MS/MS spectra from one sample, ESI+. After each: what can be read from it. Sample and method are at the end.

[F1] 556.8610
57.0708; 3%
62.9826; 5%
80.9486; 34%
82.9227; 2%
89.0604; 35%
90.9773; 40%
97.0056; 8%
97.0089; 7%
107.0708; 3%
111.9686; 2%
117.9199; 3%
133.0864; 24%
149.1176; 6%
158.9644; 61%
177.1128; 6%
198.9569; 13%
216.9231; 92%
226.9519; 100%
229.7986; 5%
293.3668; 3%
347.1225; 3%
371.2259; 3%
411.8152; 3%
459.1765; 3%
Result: Likely inorganic or metal-containing ion. Confidence 0.80. Retention time: 1214 s. Energy setting: 27.5.

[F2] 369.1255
90.9772; 1%
96.9225; 4%
97.0086; 1%
107.9673; 1%
164.9209; 8%
232.9084; 7%
233.0375; 1%
306.2801; 1%
327.0787; 100% C18H16O4P+ (loss of C3H6)
369.1260; 4% C21H22O4P+ (precursor)
Result: [M+H]+ of C21H21O4P; best candidate, uncertain: 2-Isopropylphenyl diphenyl phosphate, CC(C)c1ccccc1OP(=O)(Oc1ccccc1)Oc1ccccc1. Confidence 0.56. Retention time: 1215 s. Energy setting: 27.5.
Ranked candidates for C21H21O4P [M+H]+: 2-Isopropylphenyl diphenyl phosphate, CC(C)c1ccccc1OP(=O)(Oc1ccccc1)Oc1ccccc1: 56%; diphenyl (4-propan-2-ylphenyl) phosphate, CC(C)c1ccc(OP(=O)(Oc2ccccc2)Oc2ccccc2)cc1: 16%; something else: 28%

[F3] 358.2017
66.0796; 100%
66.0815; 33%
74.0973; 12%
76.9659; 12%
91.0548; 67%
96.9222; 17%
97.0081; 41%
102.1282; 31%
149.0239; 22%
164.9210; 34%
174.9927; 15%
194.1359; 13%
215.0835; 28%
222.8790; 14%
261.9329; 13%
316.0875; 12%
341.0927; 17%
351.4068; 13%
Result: Ion formula probably C21H28NO4+. This scan alone may not settle the call. Much of the strong signal is not assigned to this ion. Retention time: 1215 s. Energy setting: 27.5.

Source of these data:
Species: Homo sapiens
MS platform: Thermo Q Exactive Orbitrap
Time: day 0
Strain: TERT-hWA
Material: Adipocyte spheroids
Method: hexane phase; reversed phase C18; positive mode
Treatment: adipogenic differentiation cocktail
Extract: hexane phase
Study: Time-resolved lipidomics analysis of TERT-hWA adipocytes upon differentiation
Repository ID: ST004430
